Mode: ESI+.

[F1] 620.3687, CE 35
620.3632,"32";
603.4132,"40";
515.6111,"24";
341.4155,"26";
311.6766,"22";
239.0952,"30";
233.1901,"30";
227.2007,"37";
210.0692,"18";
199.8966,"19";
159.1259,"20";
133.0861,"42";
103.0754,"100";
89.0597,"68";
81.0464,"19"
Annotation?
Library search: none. No formula scored well. By mass alone: 103.0754 C5H11O2+, 89.0597 C4H9O2+. The spectrum may be mixed. Eluted at 141 s.

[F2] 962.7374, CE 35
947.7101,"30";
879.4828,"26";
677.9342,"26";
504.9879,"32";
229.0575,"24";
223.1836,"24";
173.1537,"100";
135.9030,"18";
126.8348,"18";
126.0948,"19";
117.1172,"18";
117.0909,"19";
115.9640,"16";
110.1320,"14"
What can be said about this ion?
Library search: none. No formula scored well. By mass alone: 173.1537 C10H21O2+, 117.0909 C6H13O2+. Eluted at 148 s.

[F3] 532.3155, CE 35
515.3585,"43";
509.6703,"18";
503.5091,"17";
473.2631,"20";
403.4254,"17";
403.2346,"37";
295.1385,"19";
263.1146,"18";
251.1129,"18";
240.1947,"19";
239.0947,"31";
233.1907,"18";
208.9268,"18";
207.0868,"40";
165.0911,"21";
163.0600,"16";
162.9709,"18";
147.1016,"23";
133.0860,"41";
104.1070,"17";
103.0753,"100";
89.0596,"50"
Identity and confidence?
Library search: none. No formula scored well. By mass alone: 147.1016 C7H15O3+, 104.1070 C5H14NO+, 103.0753 C5H11O2+, 89.0596 C4H9O2+. The spectrum may be mixed. Eluted at 149 s.

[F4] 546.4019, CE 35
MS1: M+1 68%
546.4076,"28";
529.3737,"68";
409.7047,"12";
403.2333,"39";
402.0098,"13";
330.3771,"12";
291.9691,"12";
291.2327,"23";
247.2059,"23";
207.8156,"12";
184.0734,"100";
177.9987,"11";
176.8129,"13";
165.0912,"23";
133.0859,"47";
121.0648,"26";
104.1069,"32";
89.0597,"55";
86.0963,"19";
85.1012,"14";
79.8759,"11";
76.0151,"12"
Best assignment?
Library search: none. No formula scored well. Precursor loses NH3 to 529.3737. By mass alone: 165.0912 C10H13O2+, 121.0648 C8H9O+, 104.1069 C5H14NO+, 89.0597 C4H9O2+, 86.0963 C5H12N+, 85.1012 C6H13+. Eluted at 140 s.

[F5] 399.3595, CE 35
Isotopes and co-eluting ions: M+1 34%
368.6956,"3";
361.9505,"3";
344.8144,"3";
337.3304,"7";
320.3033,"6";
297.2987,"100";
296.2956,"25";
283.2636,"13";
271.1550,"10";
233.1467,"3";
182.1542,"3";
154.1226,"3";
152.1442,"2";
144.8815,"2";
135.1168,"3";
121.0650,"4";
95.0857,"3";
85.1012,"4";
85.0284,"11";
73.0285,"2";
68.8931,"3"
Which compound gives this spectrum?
Tentative composition C23H47N2O3+. Some main peaks are unassigned, so the spectrum may be mixed. Eluted at 147 s.

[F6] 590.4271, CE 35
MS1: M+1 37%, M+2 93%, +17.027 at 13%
590.4271,"45" [C31H60NO9+ (precursor)];
573.4005,"80" [C31H57O9+ loss of NH3];
447.2603,"31" [C22H39O9+];
335.2592,"19";
291.2323,"60" [C19H31O2+];
247.2058,"35" [C17H27O+];
212.8585,"7";
177.1123,"21";
165.0912,"27" [C10H13O2+];
147.0804,"19" [C10H11O+];
141.8835,"7";
133.0860,"76";
121.0647,"26" [C8H9O+];
91.0544,"10" [C7H7+];
89.0597,"100";
87.0442,"11" [C4H7O2+];
87.0093,"7";
85.1011,"21" [C6H13+]
What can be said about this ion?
Tentatively CCCCCCCCCc1ccc(OCCOCCOCCOCCOCCOCCOCCOCCO)cc1 or a related isomer (C31H56O9, [M+NH4]+). Class: Phenol ethers. Confidence 0.52. Eluted at 136 s.
Structure candidates for C31H56O9 [M+NH4]+, most likely first: CCCCCCCCCc1ccc(OCCOCCOCCOCCOCCOCCOCCOCCO)cc1, p=42% | CCCCCCC(C)(C)c1ccc(OCCOCCOCCOCCOCCOCCOCCOCCO)cc1, p=7% | CCC(C)CCC(CC)c1ccc(OCCOCCOCCOCCOCCOCCOCCOCCO)cc1, p=3% | something else, p=48%

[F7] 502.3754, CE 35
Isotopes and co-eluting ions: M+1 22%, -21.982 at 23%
502.3827,"8";
485.3484,"72" [C27H49O7+ loss of NH3];
386.8641,"7";
359.2072,"100" [C18H31O7+];
309.9138,"7";
291.2321,"48";
273.2214,"7" [C19H29O+];
271.1543,"7" [C14H23O5+];
247.2059,"34" [C17H27O+];
209.1173,"18" [C12H17O3+];
177.1122,"24";
165.0911,"41" [C10H13O2+];
151.9329,"7";
149.0963,"8" [C10H13O+];
147.0805,"14" [C10H11O+];
133.0860,"67";
121.0648,"58" [C8H9O+];
107.0856,"7" [C8H11+];
89.0597,"85";
87.0440,"8" [C4H7O2+];
85.1011,"16" [C6H13+];
71.0855,"28" [C5H11+]
Annotation?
Tentatively CCCCCCCCCc1ccc(OCCOCCOCCOCCOCCOCCO)cc1 or a related isomer (C27H48O7, [M+NH4]+). Class: Benzene and substituted derivatives. Confidence 0.51. Eluted at 136 s.
Structure candidates for C27H48O7 [M+NH4]+, most likely first: CCCCCCC(C)(C)c1ccc(OCCOCCOCCOCCOCCOCCO)cc1, p=21% | CCCCCCCCCc1ccc(OCCOCCOCCOCCOCCOCCO)cc1, p=14% | something else, p=65%

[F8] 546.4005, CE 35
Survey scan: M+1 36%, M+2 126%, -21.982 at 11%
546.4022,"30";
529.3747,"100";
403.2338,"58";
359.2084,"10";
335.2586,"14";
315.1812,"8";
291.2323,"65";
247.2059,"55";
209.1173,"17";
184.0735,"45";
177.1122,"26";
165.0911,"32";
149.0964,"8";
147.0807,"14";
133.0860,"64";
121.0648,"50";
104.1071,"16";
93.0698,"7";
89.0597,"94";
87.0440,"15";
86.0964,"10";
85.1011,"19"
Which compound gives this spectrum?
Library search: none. Ranked ion formulas (unconfirmed): C29H56NO8+ 0.87. If C29H56NO8+: assigned ions: 529.3747 C29H53O8+, 403.2338 C20H35O8+, 315.1812 C16H27O6+, 291.2323 C19H31O2+, 247.2059 C17H27O+, 209.1173 C12H17O3+, 165.0911 C10H13O2+, 149.0964 C10H13O+, 147.0807 C10H11O+, 121.0648 C8H9O+, 93.0698 C7H9+, 87.0440 C4H7O2+, 85.1011 C6H13+. Eluted at 137 s.

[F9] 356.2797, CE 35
347.6721,"26";
227.1277,"100" [C12H19O4+];
187.8710,"22";
165.0911,"47" [C10H13O2+];
137.9770,"26";
121.0649,"90" [C8H9O+];
89.0598,"41";
83.0190,"31"
What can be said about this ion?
[M+NH4]+ of C20H34O4, probably CC(C)(C)CC(C)(C)c1ccc(OCCOCCOCCO)cc1. Class: Benzene and substituted derivatives. Confidence 0.71. Eluted at 134 s.
Structure candidates for C20H34O4 [M+NH4]+, most likely first: CC(C)(C)CC(C)(C)c1ccc(OCCOCCOCCO)cc1, p=71% | something else, p=29%

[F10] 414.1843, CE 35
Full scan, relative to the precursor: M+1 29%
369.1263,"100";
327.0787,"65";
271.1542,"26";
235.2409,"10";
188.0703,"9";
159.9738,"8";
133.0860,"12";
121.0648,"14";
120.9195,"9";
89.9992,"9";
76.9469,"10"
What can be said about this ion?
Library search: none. No formula scored well. Precursor loses C2H7N to 369.1263. By mass alone: 121.0648 C8H9O+. Eluted at 138 s.

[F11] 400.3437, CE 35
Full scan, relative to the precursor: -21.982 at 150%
400.3434,"100" [C23H46NO4+ (precursor)];
341.2700,"16";
337.2731,"10" [C21H37O3+ loss of C2H9NO];
271.1539,"18";
121.0795,"7";
120.9401,"6";
118.8410,"6";
95.0857,"7" [C7H11+];
85.0312,"14";
85.0284,"95" [C4H5O2+];
81.9360,"6";
67.0864,"7"
Annotation?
Ion formula C23H46NO4+; adduct and structure open. Class: Fatty Acyls. A better scan would help confirm this. Confidence 0.97. Eluted at 140 s.

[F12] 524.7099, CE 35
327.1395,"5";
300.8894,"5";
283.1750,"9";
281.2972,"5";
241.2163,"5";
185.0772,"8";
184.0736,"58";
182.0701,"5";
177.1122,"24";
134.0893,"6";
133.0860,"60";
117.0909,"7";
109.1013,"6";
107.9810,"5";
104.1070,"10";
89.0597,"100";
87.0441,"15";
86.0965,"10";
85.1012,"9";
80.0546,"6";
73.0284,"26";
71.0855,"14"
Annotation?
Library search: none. No formula scored well. By mass alone: 117.0909 C6H13O2+, 109.1013 C8H13+, 104.1070 C5H14NO+, 89.0597 C4H9O2+, 87.0441 C4H7O2+, 86.0965 C5H12N+, 85.1012 C6H13+, 73.0284 C3H5O2+, 71.0855 C5H11+. The spectrum may be mixed. Eluted at 140 s.

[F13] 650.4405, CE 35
650.4457,"47" [C33H65NO9P+ (precursor)];
384.2985,"3";
316.9299,"3";
310.0910,"3";
184.0735,"100" [C5H15NO4P+];
133.0861,"7";
124.9999,"4";
94.1033,"3";
91.0849,"3";
89.0596,"8";
86.0963,"10" [C5H12N+]
Best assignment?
A weak lead: PC 25:1;O, C33H64NO9P, [M+H]+. Confidence 0.53. Eluted at 147 s.

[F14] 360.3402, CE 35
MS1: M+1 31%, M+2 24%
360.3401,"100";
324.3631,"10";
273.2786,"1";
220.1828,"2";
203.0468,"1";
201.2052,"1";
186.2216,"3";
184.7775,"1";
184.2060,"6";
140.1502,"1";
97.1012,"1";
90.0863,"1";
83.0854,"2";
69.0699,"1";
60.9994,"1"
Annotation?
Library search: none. No formula scored well. Precursor loses HCl to 324.3631. By mass alone: 97.1012 C7H13+, 83.0854 C6H11+, 69.0699 C5H9+. Eluted at 135 s.

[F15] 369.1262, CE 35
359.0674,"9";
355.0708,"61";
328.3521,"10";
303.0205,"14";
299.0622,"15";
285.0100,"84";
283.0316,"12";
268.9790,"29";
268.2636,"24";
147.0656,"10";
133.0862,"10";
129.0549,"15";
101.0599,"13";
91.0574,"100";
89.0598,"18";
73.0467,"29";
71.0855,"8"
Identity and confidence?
Likely siloxane background ion. Confidence 0.95. Eluted at 139 s.

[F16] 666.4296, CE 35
666.4319,"16" [C29H64NO15+ (precursor)];
584.5123,"7";
575.1842,"8";
446.8445,"6";
343.9471,"7";
285.1570,"7";
221.1389,"9" [C10H21O5+];
199.1253,"9";
184.0737,"16" [C9H12O4+•];
177.1122,"30" [C8H17O4+];
133.0861,"78";
124.0805,"10";
121.8839,"7";
117.0911,"9" [C6H13O2+];
102.0676,"11";
97.1012,"7" [C7H13+];
90.0631,"9";
89.0597,"100" [C4H9O2+];
87.0441,"31" [C4H7O2+];
81.0788,"6"
What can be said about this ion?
Likely formula C29H60O15 ([M+NH4]+, ion C29H64NO15+). Class: Organooxygen compounds. Confidence 0.79. Eluted at 150 s.
Structure candidates for C29H60O15 [M+NH4]+, most likely first: COCCOCCOCCOCCOCCOCCOCCOCCOCCOCCOCCOCCOCCOCCO, p=16% | OCCOCCOCCOCCOCCOCCOCCCOCCOCCOCCOCCOCCOCCOCCO (in silico), p=6% | something else, p=78%

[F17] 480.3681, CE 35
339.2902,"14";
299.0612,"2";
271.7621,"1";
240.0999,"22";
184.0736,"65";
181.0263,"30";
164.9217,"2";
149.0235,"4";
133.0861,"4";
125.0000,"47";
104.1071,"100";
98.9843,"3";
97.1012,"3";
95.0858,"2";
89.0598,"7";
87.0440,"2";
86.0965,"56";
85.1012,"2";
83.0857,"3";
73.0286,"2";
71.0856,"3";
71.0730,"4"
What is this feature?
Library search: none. No formula scored well. By mass alone: 104.1071 C5H14NO+, 89.0598 C4H9O2+, 86.0965 C5H12N+. Eluted at 150 s.

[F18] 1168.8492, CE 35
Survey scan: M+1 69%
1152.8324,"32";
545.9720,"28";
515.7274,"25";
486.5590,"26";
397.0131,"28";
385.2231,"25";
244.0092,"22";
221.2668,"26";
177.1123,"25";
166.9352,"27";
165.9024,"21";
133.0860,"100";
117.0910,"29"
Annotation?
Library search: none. No formula scored well. By mass alone: 117.0910 C6H13O2+. Eluted at 144 s.

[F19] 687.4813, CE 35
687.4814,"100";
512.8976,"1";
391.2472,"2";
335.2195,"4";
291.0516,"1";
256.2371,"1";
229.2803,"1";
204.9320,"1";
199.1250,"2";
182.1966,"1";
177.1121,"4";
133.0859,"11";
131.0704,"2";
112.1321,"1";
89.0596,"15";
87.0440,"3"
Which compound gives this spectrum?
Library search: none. No formula scored well. By mass alone: 131.0704 C6H11O3+, 89.0596 C4H9O2+, 87.0440 C4H7O2+. The spectrum may be mixed. Eluted at 143 s.

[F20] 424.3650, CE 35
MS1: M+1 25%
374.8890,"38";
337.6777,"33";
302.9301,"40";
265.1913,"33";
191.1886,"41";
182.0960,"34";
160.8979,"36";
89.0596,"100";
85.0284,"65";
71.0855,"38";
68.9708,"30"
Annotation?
Tentative composition C22H50NO6+. A better scan would help confirm this. Some main peaks are unassigned, so the spectrum may be mixed. Eluted at 142 s.

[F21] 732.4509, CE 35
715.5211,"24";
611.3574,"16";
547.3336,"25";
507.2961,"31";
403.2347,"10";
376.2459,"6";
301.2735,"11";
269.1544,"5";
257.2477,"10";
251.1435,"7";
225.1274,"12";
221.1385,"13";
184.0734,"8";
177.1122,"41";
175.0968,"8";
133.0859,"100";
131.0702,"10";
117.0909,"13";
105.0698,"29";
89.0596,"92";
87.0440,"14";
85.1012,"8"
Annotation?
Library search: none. No formula scored well. By mass alone: 131.0702 C6H11O3+, 117.0909 C6H13O2+, 105.0698 C8H9+, 89.0596 C4H9O2+, 87.0440 C4H7O2+, 85.1012 C6H13+. Eluted at 134 s.

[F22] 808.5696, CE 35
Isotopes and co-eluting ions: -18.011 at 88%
808.5717,"17" [C42H83NO11P+ (precursor)];
790.5638,"8";
772.5623,"4";
690.4714,"5" [C36H69NO9P+];
650.4401,"6" [C33H65NO9P+];
393.1279,"3";
371.8918,"3";
316.3010,"3";
184.0736,"100" [C5H15NO4P+];
133.9847,"2";
133.0863,"4";
124.9998,"7" [C2H6O4P+];
116.1391,"2";
116.0313,"2";
104.1071,"2";
98.9841,"1";
97.8956,"1";
91.0541,"1"
What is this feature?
Likely formula C42H82NO11P ([M+H]+, ion C42H83NO11P+). Confidence 0.75. Eluted at 148 s.
Structure candidates for C42H82NO11P [M+H]+, most likely first: CCCCCCCCCCCCCCCC(=O)OCC(COP(=O)([O-])OCC[N+](C)(C)C)OC(=O)CCCCCCCC1OOC(CCCCCCCC)O1, p=44% | something else, p=56%

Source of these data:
Organism or sample type: Homo sapiens
Instrument: Obitrap ID-X Tribrid
Study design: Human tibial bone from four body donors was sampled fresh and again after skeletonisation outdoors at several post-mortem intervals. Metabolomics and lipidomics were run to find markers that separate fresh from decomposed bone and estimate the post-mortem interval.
This injection: clinical group: deceased body donor; method: reversed-phase C18, positive ESI, lipidomics; decomposition stage: Fresh; time: 2-10 days (fresh, pre-placement); material: tibial bone
Data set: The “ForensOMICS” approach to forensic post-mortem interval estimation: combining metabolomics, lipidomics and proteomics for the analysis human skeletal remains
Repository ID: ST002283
